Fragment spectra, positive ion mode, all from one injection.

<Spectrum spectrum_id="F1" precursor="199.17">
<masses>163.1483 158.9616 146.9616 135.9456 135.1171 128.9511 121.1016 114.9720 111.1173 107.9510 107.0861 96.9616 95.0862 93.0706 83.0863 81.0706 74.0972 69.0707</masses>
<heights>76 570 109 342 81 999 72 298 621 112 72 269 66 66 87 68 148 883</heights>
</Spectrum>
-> Low-mass fragments fit 111.1173 C8H15+, 95.0862 C7H11+, 83.0863 C6H11+, 81.0706 C6H9+, 69.0707 C5H9+. No confident formula. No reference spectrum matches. RT = 2090 s

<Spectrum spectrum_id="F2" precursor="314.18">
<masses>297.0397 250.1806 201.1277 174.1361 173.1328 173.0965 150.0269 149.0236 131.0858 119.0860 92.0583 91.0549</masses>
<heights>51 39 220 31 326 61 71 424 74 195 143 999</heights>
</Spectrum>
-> Low-mass fragments fit 119.0860 C9H11+, 91.0549 C7H7+. No confident formula. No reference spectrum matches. RT = 2095 s

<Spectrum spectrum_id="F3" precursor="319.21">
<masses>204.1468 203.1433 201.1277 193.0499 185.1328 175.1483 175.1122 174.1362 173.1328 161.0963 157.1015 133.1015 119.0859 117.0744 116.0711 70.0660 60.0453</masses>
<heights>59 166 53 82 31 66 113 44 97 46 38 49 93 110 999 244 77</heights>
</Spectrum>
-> Low-mass fragments fit 173.1328 C13H17+, 119.0859 C9H11+, 116.0711 C5H10NO2+, 70.0660 C4H8N+, 60.0453 C2H6NO+. No confident formula. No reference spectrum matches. RT = 2064 s

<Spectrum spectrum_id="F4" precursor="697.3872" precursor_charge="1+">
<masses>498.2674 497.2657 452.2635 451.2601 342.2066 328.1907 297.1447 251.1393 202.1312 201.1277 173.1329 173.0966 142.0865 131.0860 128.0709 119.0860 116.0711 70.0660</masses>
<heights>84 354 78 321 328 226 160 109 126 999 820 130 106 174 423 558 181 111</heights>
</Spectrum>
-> Low-mass fragments fit 173.1329 C13H17+, 131.0860 C10H11+, 128.0709 C6H10NO2+, 119.0860 C9H11+, 116.0711 C5H10NO2+, 70.0660 C4H8N+. No confident formula. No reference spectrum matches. RT = 2095 s

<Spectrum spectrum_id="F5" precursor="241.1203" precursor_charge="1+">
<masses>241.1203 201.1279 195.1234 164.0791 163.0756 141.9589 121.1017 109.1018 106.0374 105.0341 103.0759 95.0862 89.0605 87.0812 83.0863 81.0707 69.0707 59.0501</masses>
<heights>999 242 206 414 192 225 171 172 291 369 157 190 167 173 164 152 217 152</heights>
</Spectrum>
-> Low-mass fragments fit 121.1017 C9H13+, 109.1018 C8H13+, 103.0759 C5H11O2+, 95.0862 C7H11+, 89.0605 C4H9O2+, 87.0812 C5H11O+, 83.0863 C6H11+, 81.0707 C6H9+, 69.0707 C5H9+, 59.0501 C3H7O+. No confident formula. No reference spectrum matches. RT = 2093 s

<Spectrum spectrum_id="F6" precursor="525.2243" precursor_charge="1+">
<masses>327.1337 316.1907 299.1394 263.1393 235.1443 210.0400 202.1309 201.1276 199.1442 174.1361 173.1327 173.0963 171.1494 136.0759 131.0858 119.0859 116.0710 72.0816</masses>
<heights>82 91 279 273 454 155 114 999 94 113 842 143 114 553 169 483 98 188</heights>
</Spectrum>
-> Low-mass fragments fit 173.1327 C13H17+, 131.0858 C10H11+, 119.0859 C9H11+, 116.0710 C5H10NO2+, 72.0816 C4H10N+. No confident formula. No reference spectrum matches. RT = 2061 s

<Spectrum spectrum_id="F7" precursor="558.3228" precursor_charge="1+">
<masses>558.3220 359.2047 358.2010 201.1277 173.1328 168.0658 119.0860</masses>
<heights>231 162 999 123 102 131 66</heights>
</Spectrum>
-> Low-mass fragments fit 173.1328 C13H17+, 119.0860 C9H11+. No confident formula. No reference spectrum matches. RT = 2060 s

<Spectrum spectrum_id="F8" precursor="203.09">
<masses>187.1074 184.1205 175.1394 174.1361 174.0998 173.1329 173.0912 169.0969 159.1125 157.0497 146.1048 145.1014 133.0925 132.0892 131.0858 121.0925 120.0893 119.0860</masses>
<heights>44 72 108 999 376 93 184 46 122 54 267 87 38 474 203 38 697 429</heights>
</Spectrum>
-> Low-mass fragments fit 145.1014 C11H13+, 131.0858 C10H11+, 119.0860 C9H11+. No confident formula. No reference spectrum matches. RT = 2071 s

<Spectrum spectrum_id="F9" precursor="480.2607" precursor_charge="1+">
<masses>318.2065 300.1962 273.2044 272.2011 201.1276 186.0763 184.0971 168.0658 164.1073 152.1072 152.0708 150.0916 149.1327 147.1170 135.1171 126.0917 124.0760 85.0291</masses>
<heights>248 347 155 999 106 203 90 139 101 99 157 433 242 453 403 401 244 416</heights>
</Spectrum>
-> Low-mass fragments fit 147.1170 C11H15+, 126.0917 C7H12NO+, 124.0760 C7H10NO+, 85.0291 C4H5O2+. No confident formula. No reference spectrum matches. RT = 2066 s

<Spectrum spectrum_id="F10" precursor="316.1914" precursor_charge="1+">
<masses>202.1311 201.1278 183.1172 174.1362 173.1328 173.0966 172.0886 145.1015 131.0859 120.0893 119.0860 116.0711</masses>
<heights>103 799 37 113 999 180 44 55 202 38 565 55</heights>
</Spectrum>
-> Low-mass fragments fit 173.1328 C13H17+, 145.1015 C11H13+, 131.0859 C10H11+, 119.0860 C9H11+, 116.0711 C5H10NO2+. No confident formula. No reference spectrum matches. RT = 2094 s

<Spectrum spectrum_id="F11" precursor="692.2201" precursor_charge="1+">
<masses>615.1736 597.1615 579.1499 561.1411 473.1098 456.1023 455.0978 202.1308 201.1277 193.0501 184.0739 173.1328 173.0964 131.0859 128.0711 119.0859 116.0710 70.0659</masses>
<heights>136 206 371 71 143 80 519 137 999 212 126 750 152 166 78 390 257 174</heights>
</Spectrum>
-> Low-mass fragments fit 173.1328 C13H17+, 131.0859 C10H11+, 128.0711 C6H10NO2+, 119.0859 C9H11+, 116.0710 C5H10NO2+, 70.0659 C4H8N+. No confident formula. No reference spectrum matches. RT = 2059 s

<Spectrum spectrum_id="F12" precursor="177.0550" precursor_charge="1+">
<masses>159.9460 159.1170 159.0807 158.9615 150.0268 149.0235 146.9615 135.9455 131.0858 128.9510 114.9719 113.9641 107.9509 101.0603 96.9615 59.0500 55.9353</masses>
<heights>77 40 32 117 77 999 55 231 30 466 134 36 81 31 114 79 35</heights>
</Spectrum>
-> Low-mass fragments fit 59.0500 C3H7O+. No confident formula. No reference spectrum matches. RT = 2093 s

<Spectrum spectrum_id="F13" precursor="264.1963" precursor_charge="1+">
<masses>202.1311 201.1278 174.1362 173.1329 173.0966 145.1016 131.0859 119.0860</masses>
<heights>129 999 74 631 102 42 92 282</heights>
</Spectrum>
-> Low-mass fragments fit 173.1329 C13H17+, 131.0859 C10H11+, 119.0860 C9H11+. No confident formula. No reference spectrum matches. RT = 2066 s

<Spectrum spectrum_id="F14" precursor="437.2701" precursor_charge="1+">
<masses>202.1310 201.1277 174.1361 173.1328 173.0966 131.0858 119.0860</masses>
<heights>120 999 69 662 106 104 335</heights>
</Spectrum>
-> Low-mass fragments fit 173.1328 C13H17+, 131.0858 C10H11+, 119.0860 C9H11+. No confident formula. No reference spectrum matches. RT = 2070 s

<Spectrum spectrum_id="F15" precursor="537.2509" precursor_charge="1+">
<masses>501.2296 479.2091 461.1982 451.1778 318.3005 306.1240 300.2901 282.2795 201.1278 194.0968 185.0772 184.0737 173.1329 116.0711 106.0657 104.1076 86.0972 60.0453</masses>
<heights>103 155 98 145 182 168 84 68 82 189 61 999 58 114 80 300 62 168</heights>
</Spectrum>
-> Low-mass fragments fit 173.1329 C13H17+, 116.0711 C5H10NO2+, 106.0657 C7H8N+, 104.1076 C5H14NO+, 86.0972 C5H12N+, 60.0453 C2H6NO+. No confident formula. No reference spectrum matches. RT = 2094 s

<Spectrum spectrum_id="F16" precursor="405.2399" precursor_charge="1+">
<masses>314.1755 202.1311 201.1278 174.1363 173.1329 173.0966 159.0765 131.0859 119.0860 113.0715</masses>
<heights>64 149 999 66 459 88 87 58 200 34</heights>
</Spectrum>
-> Low-mass fragments fit 173.1329 C13H17+, 159.0765 C6H11N2O3+, 131.0859 C10H11+, 119.0860 C9H11+. No confident formula. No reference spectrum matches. RT = 2095 s

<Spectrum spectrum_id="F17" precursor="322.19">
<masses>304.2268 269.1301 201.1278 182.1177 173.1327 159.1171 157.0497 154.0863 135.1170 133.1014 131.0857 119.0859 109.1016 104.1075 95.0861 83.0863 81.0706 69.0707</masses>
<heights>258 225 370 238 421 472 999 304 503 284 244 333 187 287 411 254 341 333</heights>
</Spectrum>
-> Low-mass fragments fit 173.1327 C13H17+, 159.1171 C12H15+, 133.1014 C10H13+, 131.0857 C10H11+, 119.0859 C9H11+, 109.1016 C8H13+, 104.1075 C5H14NO+, 95.0861 C7H11+, 83.0863 C6H11+, 81.0706 C6H9+, 69.0707 C5H9+. No confident formula. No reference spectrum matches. RT = 2066 s

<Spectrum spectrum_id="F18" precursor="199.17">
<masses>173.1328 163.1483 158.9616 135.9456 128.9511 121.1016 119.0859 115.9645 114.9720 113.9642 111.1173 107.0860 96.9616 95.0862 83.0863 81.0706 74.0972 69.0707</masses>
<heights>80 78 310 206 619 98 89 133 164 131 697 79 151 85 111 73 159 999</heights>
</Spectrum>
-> Low-mass fragments fit 111.1173 C8H15+, 95.0862 C7H11+, 83.0863 C6H11+, 81.0706 C6H9+, 69.0707 C5H9+. No confident formula. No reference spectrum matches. RT = 2065 s

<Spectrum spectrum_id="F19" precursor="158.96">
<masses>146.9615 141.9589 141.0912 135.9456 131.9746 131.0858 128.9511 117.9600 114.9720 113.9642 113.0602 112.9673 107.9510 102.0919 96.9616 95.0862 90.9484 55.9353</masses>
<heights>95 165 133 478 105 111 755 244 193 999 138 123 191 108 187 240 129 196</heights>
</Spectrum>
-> No confident formula. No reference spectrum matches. RT = 2093 s

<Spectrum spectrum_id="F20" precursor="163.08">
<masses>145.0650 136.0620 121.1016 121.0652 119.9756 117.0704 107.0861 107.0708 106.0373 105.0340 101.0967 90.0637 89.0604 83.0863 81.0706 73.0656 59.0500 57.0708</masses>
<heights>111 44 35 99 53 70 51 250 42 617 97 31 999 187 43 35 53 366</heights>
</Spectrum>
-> Low-mass fragments fit 101.0967 C6H13O+, 89.0604 C4H9O2+, 83.0863 C6H11+, 59.0500 C3H7O+, 57.0708 C4H9+. No confident formula. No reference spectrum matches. RT = 2078 s

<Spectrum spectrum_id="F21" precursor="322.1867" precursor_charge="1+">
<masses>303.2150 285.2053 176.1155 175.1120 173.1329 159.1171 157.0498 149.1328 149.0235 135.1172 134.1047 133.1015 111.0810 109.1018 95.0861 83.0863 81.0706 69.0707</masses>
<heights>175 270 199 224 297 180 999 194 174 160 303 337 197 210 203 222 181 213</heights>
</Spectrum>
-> Low-mass fragments fit 111.0810 C7H11O+, 109.1018 C8H13+, 95.0861 C7H11+, 83.0863 C6H11+, 81.0706 C6H9+, 69.0707 C5H9+. No confident formula. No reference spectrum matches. RT = 2089 s

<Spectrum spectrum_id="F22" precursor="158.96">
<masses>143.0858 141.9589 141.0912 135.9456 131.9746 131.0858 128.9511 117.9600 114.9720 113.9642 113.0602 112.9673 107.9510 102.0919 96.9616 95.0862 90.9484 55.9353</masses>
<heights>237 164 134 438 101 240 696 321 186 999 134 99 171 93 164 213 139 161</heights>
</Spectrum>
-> Likely inorganic or metal-containing ion. This scan alone may not settle the call. RT = 2071 s

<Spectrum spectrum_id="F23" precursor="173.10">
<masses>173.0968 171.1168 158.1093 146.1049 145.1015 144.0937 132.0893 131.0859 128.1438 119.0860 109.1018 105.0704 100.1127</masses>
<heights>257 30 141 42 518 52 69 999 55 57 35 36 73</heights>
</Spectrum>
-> Low-mass fragments fit 100.1127 C6H14N+. No confident formula. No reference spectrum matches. RT = 2067 s

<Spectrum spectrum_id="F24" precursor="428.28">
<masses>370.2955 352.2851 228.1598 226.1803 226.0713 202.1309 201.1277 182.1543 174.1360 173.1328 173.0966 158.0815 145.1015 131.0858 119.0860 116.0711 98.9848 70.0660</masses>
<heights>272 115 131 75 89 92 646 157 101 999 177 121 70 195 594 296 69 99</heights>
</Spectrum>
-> Low-mass fragments fit 173.1328 C13H17+, 145.1015 C11H13+, 131.0858 C10H11+, 119.0860 C9H11+, 116.0711 C5H10NO2+, 70.0660 C4H8N+. No confident formula. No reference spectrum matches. RT = 2068 s

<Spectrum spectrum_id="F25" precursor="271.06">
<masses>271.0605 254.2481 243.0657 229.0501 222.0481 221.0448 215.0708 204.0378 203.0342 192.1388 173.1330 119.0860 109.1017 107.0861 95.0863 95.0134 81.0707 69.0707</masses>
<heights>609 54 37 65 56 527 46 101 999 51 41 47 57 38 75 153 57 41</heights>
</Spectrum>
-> Low-mass fragments fit 95.0134 C5H3O2+, 81.0707 C6H9+. No confident formula. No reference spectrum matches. RT = 2070 s

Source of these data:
Sample origin: Aspergillus aculeatus
Acquired on: Q Exactive
Study: FAC-MS A terreus
Repository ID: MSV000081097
